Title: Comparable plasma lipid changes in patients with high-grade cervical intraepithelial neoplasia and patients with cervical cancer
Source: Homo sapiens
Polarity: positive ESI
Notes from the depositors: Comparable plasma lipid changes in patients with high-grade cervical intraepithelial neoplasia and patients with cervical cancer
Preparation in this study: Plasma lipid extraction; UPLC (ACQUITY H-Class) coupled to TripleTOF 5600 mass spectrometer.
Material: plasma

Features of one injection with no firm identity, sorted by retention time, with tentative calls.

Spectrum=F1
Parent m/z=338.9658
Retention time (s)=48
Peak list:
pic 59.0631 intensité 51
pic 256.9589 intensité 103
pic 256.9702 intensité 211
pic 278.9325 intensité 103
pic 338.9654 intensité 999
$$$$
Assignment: Likely inorganic or metal-containing ion.

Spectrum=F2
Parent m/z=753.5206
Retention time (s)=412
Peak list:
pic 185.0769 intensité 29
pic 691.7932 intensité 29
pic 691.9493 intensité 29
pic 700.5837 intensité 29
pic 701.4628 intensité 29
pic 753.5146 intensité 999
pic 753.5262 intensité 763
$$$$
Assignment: Ion formula probably C42H75NO8P+. The selected precursor is its M+1 isotope peak.

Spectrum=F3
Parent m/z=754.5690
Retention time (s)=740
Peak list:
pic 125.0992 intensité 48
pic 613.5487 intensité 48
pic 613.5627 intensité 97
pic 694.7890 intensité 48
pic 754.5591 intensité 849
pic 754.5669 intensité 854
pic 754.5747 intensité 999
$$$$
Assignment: Ion formula probably C41H82NNaO7P+. Another ion of the same compound would help confirm this.

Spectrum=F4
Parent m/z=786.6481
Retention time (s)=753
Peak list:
pic 184.0707 intensité 166 (C7H10N3O3+)
pic 184.0822 intensité 53
pic 728.5713 intensité 107 (C40H79N3O6P+ (C4H10 lost))
pic 786.6418 intensité 716 (precursor)
pic 786.6497 intensité 999 (precursor)
pic 786.6577 intensité 545 (precursor)
$$$$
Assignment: Ion formula probably C44H89N3O6P+.

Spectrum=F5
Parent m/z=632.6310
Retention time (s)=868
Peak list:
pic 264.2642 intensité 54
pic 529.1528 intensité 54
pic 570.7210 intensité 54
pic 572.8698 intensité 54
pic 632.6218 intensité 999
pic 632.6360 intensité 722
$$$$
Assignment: Ion formula probably C42H82NO2+.

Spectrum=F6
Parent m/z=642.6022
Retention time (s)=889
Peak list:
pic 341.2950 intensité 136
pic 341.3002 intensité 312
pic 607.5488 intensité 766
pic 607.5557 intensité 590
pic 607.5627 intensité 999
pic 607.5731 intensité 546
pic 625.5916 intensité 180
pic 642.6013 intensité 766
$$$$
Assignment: The ion is C39H80NO5+.

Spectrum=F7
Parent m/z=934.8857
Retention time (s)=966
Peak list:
pic 661.6119 intensité 58 (C43H81O4+)
pic 663.6232 intensité 58 (C43H83O4+)
pic 934.8885 intensité 999 (precursor)
pic 934.8972 intensité 697
$$$$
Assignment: Ion C59H116NO6+, likely [M+NH4]+ of C59H112O6; structure open.
